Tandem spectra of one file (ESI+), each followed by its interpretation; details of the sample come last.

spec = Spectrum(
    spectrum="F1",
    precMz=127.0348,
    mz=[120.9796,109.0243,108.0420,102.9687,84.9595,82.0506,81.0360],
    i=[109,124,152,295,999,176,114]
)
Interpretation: Likely inorganic or metal-containing ion. RT = 1.2 min

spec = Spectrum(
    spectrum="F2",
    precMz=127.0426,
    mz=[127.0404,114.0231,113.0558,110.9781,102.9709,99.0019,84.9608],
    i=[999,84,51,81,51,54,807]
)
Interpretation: Likely inorganic or metal-containing ion. A better scan would help confirm this. RT = 1.2 min

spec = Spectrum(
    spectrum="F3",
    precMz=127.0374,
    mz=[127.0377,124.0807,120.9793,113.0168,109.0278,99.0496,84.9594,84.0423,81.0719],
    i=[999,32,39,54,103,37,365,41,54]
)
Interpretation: Likely inorganic or metal-containing ion. RT = 1.1 min

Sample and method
Organism or sample type: Homo sapiens
MS platform: impact
Preparation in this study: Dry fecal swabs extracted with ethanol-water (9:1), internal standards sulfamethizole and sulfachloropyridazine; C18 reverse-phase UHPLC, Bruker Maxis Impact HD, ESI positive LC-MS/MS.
Material: feces
Time: day 0
Clinical group: healthy
Extract: ethanol-water (9:1)
Method: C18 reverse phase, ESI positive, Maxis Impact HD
Title: Malawi Legume Study
